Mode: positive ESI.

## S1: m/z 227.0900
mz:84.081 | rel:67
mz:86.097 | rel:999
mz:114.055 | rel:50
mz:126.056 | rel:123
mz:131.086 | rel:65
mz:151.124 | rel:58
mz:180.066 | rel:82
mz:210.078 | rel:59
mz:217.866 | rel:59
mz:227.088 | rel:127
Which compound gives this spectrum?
Low-mass fragments fit 84.081 C5H10N+. Formula: undetermined. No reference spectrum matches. RT 89 s.

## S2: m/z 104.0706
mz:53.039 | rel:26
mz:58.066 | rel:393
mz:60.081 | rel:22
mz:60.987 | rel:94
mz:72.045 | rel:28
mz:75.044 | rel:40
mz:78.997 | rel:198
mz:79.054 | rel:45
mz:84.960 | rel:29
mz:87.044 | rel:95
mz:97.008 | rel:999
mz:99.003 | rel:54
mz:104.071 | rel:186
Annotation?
Likely formula C4H9NO2 ([M+H]+, ion C4H10NO2+). Some main peaks are unassigned, so the spectrum may be mixed. RT 97 s.

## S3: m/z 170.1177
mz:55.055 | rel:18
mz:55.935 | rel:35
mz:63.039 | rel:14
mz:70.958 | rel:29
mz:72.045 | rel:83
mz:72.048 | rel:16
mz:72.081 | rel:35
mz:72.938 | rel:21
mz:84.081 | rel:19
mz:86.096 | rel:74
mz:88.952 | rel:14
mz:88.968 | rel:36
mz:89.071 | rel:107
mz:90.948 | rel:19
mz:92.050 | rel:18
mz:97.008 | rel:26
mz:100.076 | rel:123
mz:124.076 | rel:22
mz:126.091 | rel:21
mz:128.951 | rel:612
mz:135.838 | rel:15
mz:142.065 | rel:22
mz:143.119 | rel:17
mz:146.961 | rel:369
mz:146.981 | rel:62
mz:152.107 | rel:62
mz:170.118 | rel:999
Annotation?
Tentative composition C9H16NO2+. The call may need more than this one scan. RT 116 s.

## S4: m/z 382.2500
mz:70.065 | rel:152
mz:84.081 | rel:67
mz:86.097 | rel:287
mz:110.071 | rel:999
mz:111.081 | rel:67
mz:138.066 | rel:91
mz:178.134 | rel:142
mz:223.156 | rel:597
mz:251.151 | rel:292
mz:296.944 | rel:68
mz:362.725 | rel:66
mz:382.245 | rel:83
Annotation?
Low-mass fragments fit 138.066 C6H8N3O+, 111.081 C7H11O+, 110.071 C5H8N3+, 86.097 C5H12N+, 84.081 C5H10N+, 70.065 C4H8N+. Often a marker: 110.071 (histidine immonium), 86.097 (leucine or isoleucine immonium), 70.065 (proline immonium); isomers are possible. Ranked ion formulas (unconfirmed): C23H32N3O2+ (79% of fragment height). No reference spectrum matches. RT 113 s.

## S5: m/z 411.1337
mz:68.050 | rel:59 | id:C4H6N+
mz:72.081 | rel:141 | id:C4H10N+
mz:89.101 | rel:50
mz:94.065 | rel:86 | id:C6H8N+
mz:108.044 | rel:305 | id:C6H6NO+
mz:124.039 | rel:127 | id:C6H6NO2+
mz:124.087 | rel:218 | id:C6H10N3+
mz:150.104 | rel:56 | id:C10H14O+•
mz:204.043 | rel:469 | id:C6H10N3O3S+
mz:208.099 | rel:65
mz:279.092 | rel:61 | id:C12H15N4O2S+
mz:288.053 | rel:108 | id:C11H14NO6S+
mz:411.133 | rel:999 | id:precursor
Which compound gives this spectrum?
Tentative composition C17H23N4O6S+. (p = 0.63). RT 87 s.
Ranked candidates for C17H22N4O6S [M+H]+: Cc1cc(C)nc(NS(=O)(=O)c2ccc(NC3OCC(O)C(O)C3O)cc2)n1 (in silico), p=12%; none of these, p=88%

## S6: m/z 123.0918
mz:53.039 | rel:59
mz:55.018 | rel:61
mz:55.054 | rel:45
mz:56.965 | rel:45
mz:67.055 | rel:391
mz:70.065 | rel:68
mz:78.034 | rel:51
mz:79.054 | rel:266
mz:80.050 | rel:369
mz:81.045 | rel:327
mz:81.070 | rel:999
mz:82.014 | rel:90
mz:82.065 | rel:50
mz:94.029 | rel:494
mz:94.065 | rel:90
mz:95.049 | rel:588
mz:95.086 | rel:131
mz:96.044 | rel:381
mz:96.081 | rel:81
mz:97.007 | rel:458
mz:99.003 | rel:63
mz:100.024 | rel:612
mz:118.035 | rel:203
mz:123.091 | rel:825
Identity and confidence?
Tentative composition C7H11N2+. Possibly formed in the source. RT 76 s.

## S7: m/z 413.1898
mz:55.893 | rel:40
mz:76.880 | rel:44
mz:138.052 | rel:94 | id:C5H9NNaO2+
mz:139.892 | rel:51
mz:172.907 | rel:52
mz:196.095 | rel:73 | id:C8H15NNaO3+
mz:234.109 | rel:54 | id:C11H17NNaO3+
mz:251.137 | rel:394 | id:C11H20N2NaO3+
mz:270.131 | rel:85 | id:C11H21NNaO5+
mz:293.147 | rel:254 | id:C13H22N2NaO4+
mz:316.138 | rel:105
mz:342.292 | rel:60
mz:377.170 | rel:222
mz:413.188 | rel:999 | id:precursor
Which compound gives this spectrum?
Tentative composition C17H30N2NaO8+. (p = 0.56). RT 79 s.

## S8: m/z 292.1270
mz:51.045 | rel:38
mz:60.045 | rel:90 | id:C2H6NO+
mz:81.034 | rel:48 | id:C5H5O+
mz:84.081 | rel:108 | id:C5H10N+
mz:86.096 | rel:57 | id:C5H12N+
mz:115.050 | rel:64 | id:C4H7N2O2+
mz:130.086 | rel:162 | id:C6H12NO2+
mz:132.081 | rel:84 | id:C9H10N+
mz:188.071 | rel:999 | id:C11H10NO2+
mz:194.071 | rel:49 | id:C12H8N3+ loss of C2H10O4
mz:205.098 | rel:273 | id:C11H13N2O2+ loss of C3H5NO2
mz:218.802 | rel:49
mz:246.124 | rel:74 | id:C13H16N3O2+ loss of CH2O2
mz:264.018 | rel:227
mz:282.028 | rel:453
mz:292.130 | rel:113 | id:precursor
What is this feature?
Likely NC(CO)C(=O)NC(Cc1c[nH]c2ccccc12)C(=O)O or a close isomer (C14H17N3O4, [M+H]+). (p = 0.73). RT 91 s.
Ranked candidates for C14H17N3O4 [M+H]+: NC(CO)C(=O)NC(Cc1c[nH]c2ccccc12)C(=O)O, p=73%; none of these, p=27%

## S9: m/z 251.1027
mz:71.929 | rel:62
mz:74.882 | rel:52
mz:78.978 | rel:66
mz:89.090 | rel:59
mz:105.070 | rel:88 | id:C8H9+
mz:110.072 | rel:77
mz:207.076 | rel:538 | id:C10H11N2O3+ loss of C2H4O
mz:232.929 | rel:291
mz:233.092 | rel:790 | id:C12H13N2O3+ loss of H2O
mz:251.103 | rel:999 | id:precursor
Best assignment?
Likely formula C12H14N2O4 ([M+H]+, ion C12H15N2O4+). (p = 0.83). RT 96 s.

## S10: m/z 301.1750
mz:70.065 | rel:374 | id:C4H8N+
mz:84.081 | rel:120 | id:C5H10N+
mz:84.896 | rel:55
mz:86.097 | rel:77 | id:C5H12N+
mz:123.091 | rel:67 | id:C7H11N2+
mz:223.143 | rel:177
mz:237.225 | rel:56
mz:239.959 | rel:53
mz:283.165 | rel:251 | id:C14H23N2O4+ loss of H2O
mz:301.176 | rel:999 | id:precursor
Best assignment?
Tentative composition C14H25N2O5+. (p = 0.65). RT 92 s.

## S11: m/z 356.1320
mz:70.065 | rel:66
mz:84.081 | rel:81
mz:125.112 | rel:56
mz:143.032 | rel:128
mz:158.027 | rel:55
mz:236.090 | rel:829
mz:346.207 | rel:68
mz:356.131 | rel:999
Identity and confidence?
Low-mass fragments fit 84.081 C5H10N+, 70.065 C4H8N+. Formula: undetermined. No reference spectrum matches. RT 111 s.

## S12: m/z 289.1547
mz:84.081 | rel:128 | id:C5H10N+
mz:86.096 | rel:94 | id:C5H12N+
mz:105.070 | rel:999 | id:C8H9+
mz:114.028 | rel:52
mz:144.102 | rel:371 | id:C7H14NO2+
mz:175.118 | rel:65
mz:220.908 | rel:57
mz:289.154 | rel:270 | id:precursor
Annotation?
Tentative composition C16H21N2O3+. This ion alone may not settle the call. (p = 0.75). RT 85 s.

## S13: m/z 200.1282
mz:55.055 | rel:36
mz:56.068 | rel:26
mz:57.070 | rel:77 | id:C4H9+
mz:70.065 | rel:28
mz:72.081 | rel:999 | id:C4H10N+
mz:73.084 | rel:53
mz:74.097 | rel:180 | id:C4H12N+
mz:86.096 | rel:147 | id:C5H12N+
mz:98.060 | rel:138 | id:C5H8NO+
mz:99.044 | rel:49 | id:C5H7O2+
mz:100.076 | rel:57 | id:C5H10NO+
mz:102.091 | rel:141 | id:C5H12NO+ loss of C5H6O2
mz:116.071 | rel:40
mz:140.107 | rel:40
mz:155.975 | rel:46
mz:171.150 | rel:38
mz:176.981 | rel:63
mz:177.956 | rel:43
mz:181.134 | rel:35
mz:200.128 | rel:698 | id:precursor
Annotation?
Likely formula C10H17NO3 ([M+H]+, ion C10H18NO3+). (p = 0.77). RT 106 s.

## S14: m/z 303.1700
mz:70.065 | rel:94 | id:C4H8N+
mz:72.081 | rel:62 | id:C4H10N+
mz:73.103 | rel:37
mz:74.060 | rel:38
mz:84.081 | rel:78 | id:C5H10N+
mz:86.096 | rel:160 | id:C5H12N+
mz:98.082 | rel:34
mz:105.070 | rel:999 | id:C8H9+
mz:110.071 | rel:88
mz:116.070 | rel:54 | id:C5H10NO2+
mz:129.850 | rel:41
mz:130.065 | rel:157 | id:C9H8N+
mz:130.086 | rel:35
mz:143.118 | rel:51 | id:C7H15N2O+
mz:144.102 | rel:53 | id:C7H14NO2+
mz:195.091 | rel:50
mz:243.149 | rel:157 | id:C15H19N2O+ loss of C2H4O2
mz:281.947 | rel:39
mz:285.122 | rel:60
mz:298.086 | rel:40
mz:303.170 | rel:827 | id:precursor
Annotation?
Likely formula C17H22N2O3 ([M+H]+, ion C17H23N2O3+). (p = 0.71). RT 124 s.

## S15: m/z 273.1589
mz:55.917 | rel:29
mz:64.039 | rel:31
mz:70.065 | rel:71 | id:C4H8N+
mz:72.081 | rel:32
mz:105.070 | rel:999 | id:C8H9+
mz:109.886 | rel:37
mz:213.140 | rel:46 | id:C14H17N2+ loss of C2H4O2
mz:232.928 | rel:57
mz:273.160 | rel:522 | id:precursor
Identity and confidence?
Tentative composition C16H21N2O2+. (p = 0.60). RT 84 s.

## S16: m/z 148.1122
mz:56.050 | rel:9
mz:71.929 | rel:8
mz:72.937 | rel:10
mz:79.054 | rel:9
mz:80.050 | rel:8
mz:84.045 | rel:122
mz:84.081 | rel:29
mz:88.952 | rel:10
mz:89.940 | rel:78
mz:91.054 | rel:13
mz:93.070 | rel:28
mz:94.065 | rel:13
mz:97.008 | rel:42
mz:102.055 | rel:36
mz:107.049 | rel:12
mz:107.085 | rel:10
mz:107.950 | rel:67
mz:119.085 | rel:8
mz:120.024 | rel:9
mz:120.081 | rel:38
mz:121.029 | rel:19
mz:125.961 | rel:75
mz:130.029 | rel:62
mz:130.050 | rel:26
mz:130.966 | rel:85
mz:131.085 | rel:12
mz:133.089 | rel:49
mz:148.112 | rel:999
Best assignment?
Tentative composition C10H14N+. This ion alone may not settle the call. RT 119 s.

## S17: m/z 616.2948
mz:70.065 | rel:725 | id:C4H8N+
mz:84.082 | rel:52
mz:86.097 | rel:298 | id:C5H12N+
mz:121.113 | rel:73
mz:172.072 | rel:408 | id:C6H10N3O3+
mz:201.123 | rel:105 | id:C9H17N2O3+
mz:217.118 | rel:999 | id:C9H17N2O4+
mz:287.098 | rel:594
Annotation?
The ion is C25H42N7O11+. A better scan would help confirm this. (p = 0.92). RT 126 s.

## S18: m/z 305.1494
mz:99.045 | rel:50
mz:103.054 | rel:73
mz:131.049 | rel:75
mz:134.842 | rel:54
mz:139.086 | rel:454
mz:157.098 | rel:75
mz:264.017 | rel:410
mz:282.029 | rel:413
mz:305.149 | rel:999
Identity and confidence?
The ion is C16H21N2O4+. A better scan would help confirm this. RT 97 s.

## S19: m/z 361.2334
mz:70.066 | rel:38 | id:C4H8N+
mz:72.081 | rel:37 | id:C4H10N+
mz:84.081 | rel:858 | id:C5H10N+
mz:85.084 | rel:30
mz:86.060 | rel:29
mz:86.096 | rel:220 | id:C5H12N+
mz:105.070 | rel:64 | id:C8H9+
mz:112.075 | rel:38 | id:C6H10NO+
mz:116.071 | rel:31
mz:126.091 | rel:374 | id:C7H12NO+
mz:128.071 | rel:41 | id:C6H10NO2+
mz:130.086 | rel:778 | id:C6H12NO2+
mz:140.107 | rel:587 | id:C8H14NO+
mz:154.123 | rel:59 | id:C9H16NO+
mz:172.133 | rel:220 | id:C9H18NO2+
mz:186.112 | rel:49 | id:C9H16NO3+
mz:200.128 | rel:151 | id:C10H18NO3+
mz:214.108 | rel:38 | id:C10H16NO4+
mz:225.160 | rel:65 | id:C12H21N2O2+
mz:232.118 | rel:188 | id:C10H18NO5+
mz:232.155 | rel:151 | id:C11H22NO4+
mz:240.196 | rel:38 | id:C14H26NO2+
mz:246.133 | rel:43 | id:C11H20NO5+
mz:256.193 | rel:51
mz:301.212 | rel:594 | id:C15H29N2O4+ loss of C2H4O2
mz:302.217 | rel:29
mz:316.210 | rel:47
mz:361.234 | rel:999 | id:precursor
What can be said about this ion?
Likely formula C17H32N2O6 ([M+H]+, ion C17H33N2O6+). Class: Carboxylic acids and derivatives. (p = 0.89). RT 104 s.

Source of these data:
Sample origin: Mus musculus
MS platform: Q Exactive
Preparation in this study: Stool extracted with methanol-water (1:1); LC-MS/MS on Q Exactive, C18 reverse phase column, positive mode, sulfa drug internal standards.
Strain: C57BL/6N
Method: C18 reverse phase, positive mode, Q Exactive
Time: necropsy
Sleep: sleep deprivation
Extract: methanol-water (1:1)
Treatment: MV
Latitude and longitude as deposited: 42.06 N, 87.67 W
Material: stool
Data set: ONR Primary - Stool
Keywords: sleep, GNPS, ONR, Stool, Metabolomics
MassIVE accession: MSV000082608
